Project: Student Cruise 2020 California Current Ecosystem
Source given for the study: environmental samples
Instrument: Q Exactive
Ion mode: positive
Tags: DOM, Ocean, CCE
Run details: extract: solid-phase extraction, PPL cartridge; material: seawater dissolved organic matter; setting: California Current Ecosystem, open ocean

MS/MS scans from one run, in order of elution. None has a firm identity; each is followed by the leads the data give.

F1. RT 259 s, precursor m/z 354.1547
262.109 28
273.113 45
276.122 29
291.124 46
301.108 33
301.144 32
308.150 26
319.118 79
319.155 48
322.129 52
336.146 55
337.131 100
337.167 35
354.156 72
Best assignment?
The ion is C17H24NO7+. Estimated probability 1.00.
Fragment ions: 354.156 C17H24NO7+ (precursor) | 336.146 C17H22NO6+ | 322.129 C16H20NO6+ | 319.118 C17H19O6+ | 308.150 C16H22NO5+ | 301.108 C17H17O5+ | 291.124 C16H19O5+ | 273.113 C16H17O4+ | 262.109 C14H16NO4+

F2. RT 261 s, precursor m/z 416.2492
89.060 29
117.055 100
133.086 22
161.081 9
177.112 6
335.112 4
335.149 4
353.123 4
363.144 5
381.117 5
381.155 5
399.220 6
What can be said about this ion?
[M+NH4]+ of C17H34O10; a weak lead is COC(=O)COCCOCCOCCOCCOCCOCCOCCO or something close to it. Class: Carboxylic acids and derivatives. Estimated probability 0.52.
Fragment ions: 177.112 C8H17O4+ | 161.081 C7H13O4+ | 133.086 C6H13O3+ | 117.055 C5H9O3+ | 89.060 C4H9O2+
Candidates for C17H34O10 [M+NH4]+, with the chance of each: COC(=O)COCCOCCOCCOCCOCCOCCOCCO 0.38 | other 0.62

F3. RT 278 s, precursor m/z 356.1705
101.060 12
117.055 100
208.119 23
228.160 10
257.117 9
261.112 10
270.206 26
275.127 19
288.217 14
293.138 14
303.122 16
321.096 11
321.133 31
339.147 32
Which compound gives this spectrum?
The ion is C17H26NO7+.

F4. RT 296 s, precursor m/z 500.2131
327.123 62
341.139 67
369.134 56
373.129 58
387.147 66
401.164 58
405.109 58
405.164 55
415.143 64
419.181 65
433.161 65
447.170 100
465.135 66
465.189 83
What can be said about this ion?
The ion is C23H34NO11+.

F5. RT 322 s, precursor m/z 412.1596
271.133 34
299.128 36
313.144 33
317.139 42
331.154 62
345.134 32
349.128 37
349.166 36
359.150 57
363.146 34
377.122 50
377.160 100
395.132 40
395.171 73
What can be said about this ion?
Ion C19H26NO9+, likely [M+NH4]+ of C19H22O9; structure open.

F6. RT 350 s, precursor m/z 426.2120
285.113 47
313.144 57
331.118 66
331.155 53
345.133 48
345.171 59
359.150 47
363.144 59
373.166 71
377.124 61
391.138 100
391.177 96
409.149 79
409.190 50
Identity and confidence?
Ion C21H32NO8+, likely [M+NH4]+ of C21H28O8; structure open. Estimated probability 0.97.
Fragment ions: 391.177 C21H27O7+ | 373.166 C21H25O6+ | 359.150 C20H23O6+ | 345.171 C20H25O5+ | 345.133 C19H21O6+ | 331.155 C19H23O5+ | 331.118 C18H19O6+ | 313.144 C19H21O4+

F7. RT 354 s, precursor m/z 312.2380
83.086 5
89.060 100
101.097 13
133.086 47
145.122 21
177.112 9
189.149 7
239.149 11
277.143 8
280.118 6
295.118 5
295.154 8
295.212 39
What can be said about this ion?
Tentatively 2-[2-[2-[2-(2-butoxyethoxy)ethoxy]ethoxy]ethoxy]ethanol, CCCCOCCOCCOCCOCCOCCO (C14H30O6, [M+NH4]+). Class: Organooxygen compounds. Estimated probability 0.63.
Fragment ions: 295.212 C14H31O6+ | 239.149 C10H23O6+ | 145.122 C8H17O2+ | 133.086 C6H13O3+ | 101.097 C6H13O+ | 89.060 C4H9O2+ | 83.086 C6H11+
Candidates for C14H30O6 [M+NH4]+, with the chance of each: 2-[2-[2-[2-(2-butoxyethoxy)ethoxy]ethoxy]ethoxy]ethanol, CCCCOCCOCCOCCOCCOCCO 0.63 | other 0.37

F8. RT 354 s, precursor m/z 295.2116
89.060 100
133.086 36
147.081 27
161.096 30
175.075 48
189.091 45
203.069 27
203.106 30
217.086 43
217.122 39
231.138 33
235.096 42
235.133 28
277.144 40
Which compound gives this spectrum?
Ion C14H31O6+, likely [M+H]+ of C14H30O6; structure open. Much of the strong signal is not assigned to this ion.

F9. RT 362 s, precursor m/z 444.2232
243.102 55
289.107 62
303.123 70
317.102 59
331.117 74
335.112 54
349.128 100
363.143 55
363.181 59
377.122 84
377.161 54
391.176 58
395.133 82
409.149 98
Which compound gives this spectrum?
Ion C21H34NO9+, likely [M+NH4]+ of C21H30O9; structure open. Much of the strong signal is not assigned to this ion.

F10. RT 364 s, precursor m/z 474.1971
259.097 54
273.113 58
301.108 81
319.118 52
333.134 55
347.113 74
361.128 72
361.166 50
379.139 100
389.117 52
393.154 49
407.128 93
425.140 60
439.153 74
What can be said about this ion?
Ion C21H32NO11+, likely [M+NH4]+ of C21H28O11; structure open. Estimated probability 0.70.
Fragment ions: 379.139 C19H23O8+ | 361.166 C20H25O6+ | 347.113 C18H19O7+ | 333.134 C18H21O6+ | 259.097 C15H15O4+

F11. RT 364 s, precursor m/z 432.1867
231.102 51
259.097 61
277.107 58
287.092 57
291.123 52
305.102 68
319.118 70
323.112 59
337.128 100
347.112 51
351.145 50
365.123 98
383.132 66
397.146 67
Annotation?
Ion C19H30NO10+, likely [M+NH4]+ of C19H26O10; structure open.

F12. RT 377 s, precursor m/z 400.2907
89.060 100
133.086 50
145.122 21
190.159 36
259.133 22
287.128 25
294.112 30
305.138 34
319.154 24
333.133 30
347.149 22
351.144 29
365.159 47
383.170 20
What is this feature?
Tentative composition C18H42NO8+. This spectrum alone may not be enough to confirm it. Much of the strong signal is not assigned to this ion.

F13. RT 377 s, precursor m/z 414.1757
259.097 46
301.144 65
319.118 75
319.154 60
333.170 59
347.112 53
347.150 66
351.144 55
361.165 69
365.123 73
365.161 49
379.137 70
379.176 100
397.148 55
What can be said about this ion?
Ion C19H28NO9+, likely [M+NH4]+ of C19H24O9; structure open.

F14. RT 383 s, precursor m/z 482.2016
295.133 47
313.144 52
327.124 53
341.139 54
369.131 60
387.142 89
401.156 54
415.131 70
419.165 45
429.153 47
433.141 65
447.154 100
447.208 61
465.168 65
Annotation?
The ion is C23H32NO10+.

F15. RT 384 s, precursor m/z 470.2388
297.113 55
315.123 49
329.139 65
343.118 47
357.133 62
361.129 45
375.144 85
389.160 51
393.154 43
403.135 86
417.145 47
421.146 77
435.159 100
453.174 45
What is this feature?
The ion is C23H36NO9+. Much of the strong signal is not assigned to this ion.

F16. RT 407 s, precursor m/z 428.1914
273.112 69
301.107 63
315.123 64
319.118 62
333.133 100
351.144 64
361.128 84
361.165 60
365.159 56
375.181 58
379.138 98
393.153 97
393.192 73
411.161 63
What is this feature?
Ion C20H30NO9+, likely [M+NH4]+ of C20H26O9; structure open.

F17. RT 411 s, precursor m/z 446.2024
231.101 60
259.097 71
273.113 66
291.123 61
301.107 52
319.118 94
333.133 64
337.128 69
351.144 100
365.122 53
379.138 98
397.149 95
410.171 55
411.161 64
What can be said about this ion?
Ion C20H32NO10+, likely [M+NH4]+ of C20H28O10; structure open.

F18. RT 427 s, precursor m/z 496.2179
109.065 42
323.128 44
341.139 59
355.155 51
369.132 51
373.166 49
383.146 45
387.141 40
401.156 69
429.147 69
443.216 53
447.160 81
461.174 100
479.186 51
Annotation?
The ion is C24H34NO10+.

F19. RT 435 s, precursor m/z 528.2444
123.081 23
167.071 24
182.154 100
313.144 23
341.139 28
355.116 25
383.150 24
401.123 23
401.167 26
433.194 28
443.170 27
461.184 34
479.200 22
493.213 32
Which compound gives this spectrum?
Tentative composition C25H38NO11+. This ion alone may not settle the call.

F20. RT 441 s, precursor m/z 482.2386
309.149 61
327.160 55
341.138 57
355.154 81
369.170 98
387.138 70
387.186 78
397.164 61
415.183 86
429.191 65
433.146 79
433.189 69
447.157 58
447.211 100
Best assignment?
The ion is C24H36NO9+. This scan alone may not settle the call. Much of the strong signal is not assigned to this ion.

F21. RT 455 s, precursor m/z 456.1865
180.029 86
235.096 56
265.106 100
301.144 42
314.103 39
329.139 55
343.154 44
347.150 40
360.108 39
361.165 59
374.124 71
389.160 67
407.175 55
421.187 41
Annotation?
Tentative composition C21H30NO10+. Estimated probability 0.52.
Fragment ions: 374.124 C19H20NO7+ | 361.165 C20H25O6+ | 347.150 C19H23O6+ | 343.154 C20H23O5+ | 329.139 C19H21O5+ | 301.144 C18H21O4+ | 235.096 C13H15O4+ | 180.029 C8H6NO4+

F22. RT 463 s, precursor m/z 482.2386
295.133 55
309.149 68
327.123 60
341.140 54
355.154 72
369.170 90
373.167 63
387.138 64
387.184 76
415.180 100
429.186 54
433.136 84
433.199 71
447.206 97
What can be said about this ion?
The ion is C24H36NO9+. Much of the strong signal is not assigned to this ion.

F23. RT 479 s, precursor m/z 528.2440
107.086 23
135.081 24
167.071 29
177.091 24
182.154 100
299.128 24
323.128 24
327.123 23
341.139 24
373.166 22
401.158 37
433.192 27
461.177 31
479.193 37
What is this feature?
Tentative composition C25H38NO11+. This scan alone may not settle the call. Estimated probability 0.74.
Fragment ions: 479.193 C24H31O10+ | 182.154 C11H20NO+ | 177.091 C11H13O2+ | 167.071 C9H11O3+ | 135.081 C9H11O+ | 107.086 C8H11+

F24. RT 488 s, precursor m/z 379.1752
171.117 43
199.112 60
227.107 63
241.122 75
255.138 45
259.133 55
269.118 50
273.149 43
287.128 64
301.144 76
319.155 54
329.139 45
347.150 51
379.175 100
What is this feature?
Ion C20H27O7+, likely [M+H]+ of C20H26O7; structure open. Estimated probability 0.85.
Fragment ions: 379.175 C20H27O7+ (precursor) | 347.150 C19H23O6+ | 329.139 C19H21O5+ | 319.155 C18H23O5+ | 301.144 C18H21O4+ | 287.128 C17H19O4+ | 273.149 C17H21O3+ | 269.118 C17H17O3+ | 259.133 C16H19O3+ | 255.138 C17H19O2+ | 241.122 C16H17O2+ | 227.107 C15H15O2+ | 199.112 C14H15O+ | 171.117 C13H15+

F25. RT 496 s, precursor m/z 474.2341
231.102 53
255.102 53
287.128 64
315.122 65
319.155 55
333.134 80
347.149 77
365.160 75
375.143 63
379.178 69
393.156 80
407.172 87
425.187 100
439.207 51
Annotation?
Tentative composition C22H36NO10+.

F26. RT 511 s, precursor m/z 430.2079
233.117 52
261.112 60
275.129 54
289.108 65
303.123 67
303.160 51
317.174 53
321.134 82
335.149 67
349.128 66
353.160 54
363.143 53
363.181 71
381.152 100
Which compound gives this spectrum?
Tentative composition C20H32NO9+. This ion alone may not settle the call. Estimated probability 0.80.
Fragment ions: 353.160 C18H25O7+ | 349.128 C18H21O7+ | 335.149 C18H23O6+ | 321.134 C17H21O6+ | 303.160 C18H23O4+ | 303.123 C17H19O5+ | 233.117 C14H17O3+

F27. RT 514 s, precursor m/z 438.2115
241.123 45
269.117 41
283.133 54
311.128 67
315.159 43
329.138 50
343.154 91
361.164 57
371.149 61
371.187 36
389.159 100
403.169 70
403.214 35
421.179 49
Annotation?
Ion C22H32NO8+, likely [M+NH4]+ of C22H28O8; structure open.

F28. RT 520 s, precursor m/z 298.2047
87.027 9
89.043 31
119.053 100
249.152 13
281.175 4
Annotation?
Tentative composition C13H32NO4S+. Estimated probability 0.69.
Fragment ions: 249.152 C12H25O3S+ | 119.053 C5H11OS+ | 89.043 C4H9S+ | 87.027 C4H7S+

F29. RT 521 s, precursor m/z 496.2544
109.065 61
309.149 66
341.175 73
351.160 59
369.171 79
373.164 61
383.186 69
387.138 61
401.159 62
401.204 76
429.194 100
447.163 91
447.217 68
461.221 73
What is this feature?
Tentative composition C25H38NO9+.
